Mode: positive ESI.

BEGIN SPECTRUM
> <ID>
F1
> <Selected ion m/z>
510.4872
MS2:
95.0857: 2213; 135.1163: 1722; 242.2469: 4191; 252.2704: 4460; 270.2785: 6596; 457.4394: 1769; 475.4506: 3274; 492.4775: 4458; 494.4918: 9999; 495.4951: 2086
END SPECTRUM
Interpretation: The ion is C32H64NO3+. Class: Sphingolipids. Retention time: 546 s.
Peak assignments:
- 492.4775 C32H62NO2+ (H2O lost)
- 475.4506 C32H59O2+ (H2O + NH3 lost)
- 457.4394 C32H57O+ (2 H2O + NH3 lost)
- 270.2785 C17H36NO+
- 252.2704 C17H34N+
- 242.2469 C15H32NO+
- 135.1163 C10H15+
- 95.0857 C7H11+

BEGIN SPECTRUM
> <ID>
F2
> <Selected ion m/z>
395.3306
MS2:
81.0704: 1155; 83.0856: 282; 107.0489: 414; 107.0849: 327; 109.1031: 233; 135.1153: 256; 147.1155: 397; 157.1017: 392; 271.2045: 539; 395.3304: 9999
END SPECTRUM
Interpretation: Best ion formula, uncertain: C28H43O+. This spectrum alone may not be enough to confirm it. Retention time: 538 s.
Peak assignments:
- 395.3304 C28H43O+ (precursor)
- 271.2045 C19H27O+
- 157.1017 C12H13+
- 107.0849 C8H11+
- 107.0489 C7H7O+
- 83.0856 C6H11+
- 81.0704 C6H9+

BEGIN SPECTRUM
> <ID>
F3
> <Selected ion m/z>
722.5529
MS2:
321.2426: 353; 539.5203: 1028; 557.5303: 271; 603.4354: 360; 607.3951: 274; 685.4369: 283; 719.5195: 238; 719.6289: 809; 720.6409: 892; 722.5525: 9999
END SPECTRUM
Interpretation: Best ion formula, uncertain: C40H77NNaO8+. Another ion of the same compound would help confirm this. Retention time: 523 s.

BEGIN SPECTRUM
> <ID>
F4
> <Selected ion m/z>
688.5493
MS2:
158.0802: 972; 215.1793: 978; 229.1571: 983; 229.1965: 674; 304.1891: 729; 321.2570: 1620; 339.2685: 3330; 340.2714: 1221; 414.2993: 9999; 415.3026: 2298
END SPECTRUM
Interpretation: [M+H]+ of C42H73NO6; a weak lead is CCCCCCCCCCCCCCCC(=O)OC1CCC2(C)C(CCC3C2CC(O)C2(C)C(C(C)CCC(=O)NCC(=O)O)CCC32)C1 or something close to it. Class: Steroids and steroid derivatives. Retention time: 562 s.
Peak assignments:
- 414.2993 C26H40NO3+
- 339.2685 C24H35O+
- 321.2570 C24H33+
- 229.1965 C17H25+
- 215.1793 C16H23+
Chance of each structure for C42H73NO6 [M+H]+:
- CCCCCCCCCCCCCCCC(=O)OC1CCC2(C)C(CCC3C2CC(O)C2(C)C(C(C)CCC(=O)NCC(=O)O)CCC32)C1 43%
- none of these 57%

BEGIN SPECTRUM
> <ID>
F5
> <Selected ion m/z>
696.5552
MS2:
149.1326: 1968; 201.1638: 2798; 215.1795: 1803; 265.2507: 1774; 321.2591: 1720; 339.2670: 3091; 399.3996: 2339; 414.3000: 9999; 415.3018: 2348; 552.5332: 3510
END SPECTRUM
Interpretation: Best ion formula, uncertain: C44H74NO5+. Retention time: 535 s.
Peak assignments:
- 414.3000 C26H40NO3+
- 399.3996 C29H51+
- 339.2670 C24H35O+
- 321.2591 C24H33+
- 215.1795 C16H23+
- 201.1638 C15H21+
- 149.1326 C11H17+

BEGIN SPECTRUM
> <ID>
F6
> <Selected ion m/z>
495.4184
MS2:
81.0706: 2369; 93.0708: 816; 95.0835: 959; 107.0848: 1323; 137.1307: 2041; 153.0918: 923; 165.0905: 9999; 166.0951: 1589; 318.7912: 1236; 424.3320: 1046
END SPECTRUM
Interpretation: Ranked ion formulas (unconfirmed): C34H55O2+ (52% of fragment height). By mass alone: 153.0918 C9H13O2+, 107.0848 C8H11+, 93.0708 C7H9+, 81.0706 C6H9+. Retention time: 585 s.

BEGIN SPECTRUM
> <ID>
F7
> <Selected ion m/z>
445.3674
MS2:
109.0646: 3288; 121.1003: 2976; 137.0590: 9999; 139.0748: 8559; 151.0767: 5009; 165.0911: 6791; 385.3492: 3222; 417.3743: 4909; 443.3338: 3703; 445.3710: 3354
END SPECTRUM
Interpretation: Best ion formula, uncertain: C29H49O3+. Retention time: 566 s.
Peak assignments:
- 445.3710 C29H49O3+ (precursor)
- 417.3743 C28H49O2+ (CO lost)
- 385.3492 C27H45O+ (C2H4O2 lost)
- 165.0911 C10H13O2+
- 139.0748 C8H11O2+
- 137.0590 C8H9O2+
- 109.0646 C7H9O+
Chance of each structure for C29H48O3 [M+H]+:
- CC(=CC(=O)c1c(C)c(O)c(C)c(C)c1O)CCCC(C)CCCC(C)CCCC(C)C 6%
- CC(=O)Oc1cc(C)c2c(c1)CCC(C)(CCCC(C)CCCC(C)CCCC(C)C)O2 4%
- none of these 90%

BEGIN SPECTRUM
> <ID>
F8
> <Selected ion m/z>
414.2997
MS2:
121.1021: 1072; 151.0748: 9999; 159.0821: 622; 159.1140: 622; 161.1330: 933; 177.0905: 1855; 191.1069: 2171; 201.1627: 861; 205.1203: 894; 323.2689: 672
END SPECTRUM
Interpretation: Best ion formula, uncertain: C26H40NO3+. Retention time: 520 s.
Peak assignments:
- 191.1069 C12H15O2+
- 177.0905 C11H13O2+
- 161.1330 C12H17+
- 151.0748 C9H11O2+
- 121.1021 C9H13+

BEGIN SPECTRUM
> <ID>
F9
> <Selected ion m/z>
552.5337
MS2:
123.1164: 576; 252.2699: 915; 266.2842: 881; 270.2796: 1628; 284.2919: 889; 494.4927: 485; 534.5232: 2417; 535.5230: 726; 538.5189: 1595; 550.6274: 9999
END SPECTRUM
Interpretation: The ion is C35H70NO3+. Much of the strong signal is not assigned to this ion. Retention time: 574 s.

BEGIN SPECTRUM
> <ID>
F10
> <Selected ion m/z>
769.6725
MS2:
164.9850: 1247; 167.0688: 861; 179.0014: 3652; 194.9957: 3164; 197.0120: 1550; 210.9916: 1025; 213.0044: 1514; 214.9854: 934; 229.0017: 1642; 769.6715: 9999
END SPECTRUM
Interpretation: No annotation. Retention time: 556 s.

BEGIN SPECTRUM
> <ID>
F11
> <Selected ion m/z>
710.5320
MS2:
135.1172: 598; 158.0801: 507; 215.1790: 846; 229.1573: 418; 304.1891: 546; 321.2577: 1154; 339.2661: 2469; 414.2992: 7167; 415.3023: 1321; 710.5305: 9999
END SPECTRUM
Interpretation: C42H73NNaO6+; most likely C42H73NO6 as [M+Na]+. No structure assigned. Class: Steroids and steroid derivatives. Another ion of the same compound would help confirm this. Retention time: 563 s.
Peak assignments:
- 710.5305 C42H73NNaO6+ (precursor)
- 339.2661 C22H36NaO+
- 321.2577 C24H33+
- 304.1891 C16H27NNaO3+
- 229.1573 C14H22NaO+
- 215.1790 C16H23+
- 135.1172 C10H15+

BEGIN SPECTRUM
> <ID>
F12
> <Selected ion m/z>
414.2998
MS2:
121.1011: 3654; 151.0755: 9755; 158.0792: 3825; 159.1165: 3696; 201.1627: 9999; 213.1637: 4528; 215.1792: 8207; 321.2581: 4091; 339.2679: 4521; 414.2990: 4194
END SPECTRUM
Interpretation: Best ion formula, uncertain: C26H40NO3+. Possibly formed in the source. Retention time: 559 s.
Peak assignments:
- 414.2990 C26H40NO3+ (precursor)
- 339.2679 C24H35O+ (C2H5NO2 lost)
- 321.2581 C24H33+ (C2H7NO3 lost)
- 215.1792 C16H23+
- 213.1637 C16H21+
- 159.1165 C12H15+
- 151.0755 C9H11O2+
- 121.1011 C9H13+
